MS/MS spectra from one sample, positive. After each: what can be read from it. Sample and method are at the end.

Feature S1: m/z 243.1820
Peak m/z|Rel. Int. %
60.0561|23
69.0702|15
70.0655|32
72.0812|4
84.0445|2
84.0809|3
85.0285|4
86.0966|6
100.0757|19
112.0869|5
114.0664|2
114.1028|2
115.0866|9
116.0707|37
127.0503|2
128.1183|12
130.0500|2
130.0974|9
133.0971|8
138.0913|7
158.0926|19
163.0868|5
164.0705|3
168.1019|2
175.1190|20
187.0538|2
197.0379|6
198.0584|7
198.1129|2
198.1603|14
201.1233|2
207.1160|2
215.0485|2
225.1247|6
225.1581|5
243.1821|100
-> Tentatively CC(C)=CCN=C(N)NCCCC(N)C(=O)O (C11H22N4O2, [M+H]+). Likely class: Carboxylic acids and derivatives. (p = 0.64). Observed at 0.6 min.
Peaks:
m/z 243.1821 C11H23N4O2+ (precursor)
m/z 198.1603 C10H20N3O+ (CH3NO lost)
m/z 175.1190 C6H15N4O2+ (C5H8 lost)
m/z 168.1019 C9H14NO2+ (C2H9N3 lost)
m/z 158.0926 C6H12N3O2+ (C5H11N lost)
m/z 138.0913 C8H12NO+
m/z 133.0971 C5H13N2O2+
m/z 130.0974 C5H12N3O+
m/z 128.1183 C6H14N3+
m/z 127.0503 C5H7N2O2+
m/z 116.0707 C5H10NO2+
m/z 115.0866 C5H11N2O+
m/z 114.1028 C5H12N3+
m/z 114.0664 C4H8N3O+
m/z 112.0869 C5H10N3+
m/z 100.0757 C5H10NO+
m/z 86.0966 C5H12N+
m/z 85.0285 C4H5O2+
m/z 84.0809 C5H10N+
m/z 84.0445 C4H6NO+
m/z 72.0812 C4H10N+
m/z 70.0655 C4H8N+
m/z 69.0702 C5H9+
Chance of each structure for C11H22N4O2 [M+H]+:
CC(C)=CCN=C(N)NCCCC(N)C(=O)O: 64%
none of these: 36%

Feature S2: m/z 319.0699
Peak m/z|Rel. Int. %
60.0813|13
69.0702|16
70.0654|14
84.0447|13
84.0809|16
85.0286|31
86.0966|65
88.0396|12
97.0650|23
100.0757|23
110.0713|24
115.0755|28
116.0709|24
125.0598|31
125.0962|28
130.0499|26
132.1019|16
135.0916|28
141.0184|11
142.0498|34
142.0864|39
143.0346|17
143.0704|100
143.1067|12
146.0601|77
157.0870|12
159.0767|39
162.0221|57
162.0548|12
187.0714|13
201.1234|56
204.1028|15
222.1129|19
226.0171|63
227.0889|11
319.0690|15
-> Ranked ion formulas (unconfirmed): C10H15N4O6S+ (score 0.11, explains 90%). Fragments with one fitting formula: 159.0767 C6H11N2O3+, 143.1067 C8H15O2+, 143.0704 C7H11O3+, 142.0864 C7H12NO2+, 142.0498 C6H8NO3+, 135.0916 C8H11N2+, 132.1019 C6H14NO2+, 130.0499 C5H8NO3+, 125.0962 C8H13O+, 125.0598 C7H9O2+, 116.0709 C5H10NO2+, 115.0755 C6H11O2+, 110.0713 C5H8N3+, 100.0757 C5H10NO+, 97.0650 C6H9O+, 88.0396 C3H6NO2+, 86.0966 C5H12N+, 85.0286 C4H5O2+, 84.0809 C5H10N+, 84.0447 C4H6NO+, 70.0654 C4H8N+, 69.0702 C5H9+, 60.0813 C3H10N+. Commonly read as 110.0713 (histidine immonium), 86.0966 (leucine or isoleucine immonium), 85.0286 (the acylcarnitine marker), though other structures fit. Observed at 0.7 min.

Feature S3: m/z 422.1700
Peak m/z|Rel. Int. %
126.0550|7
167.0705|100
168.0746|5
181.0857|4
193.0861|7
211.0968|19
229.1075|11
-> Ranked ion formulas (unconfirmed): C23H24N3O5+ (score 0.18, explains 97%). Fragments with one fitting formula: 126.0550 C6H8NO2+. Observed at 0.7 min.

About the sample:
Sample origin: Homo sapiens
Acquired on: Q Exactive
This injection: method: C18 positive ESI, Q Exactive; extract: methanol; clinical group: healthy; material: urine
Title: Amerindians UrbanizationGradient
MassIVE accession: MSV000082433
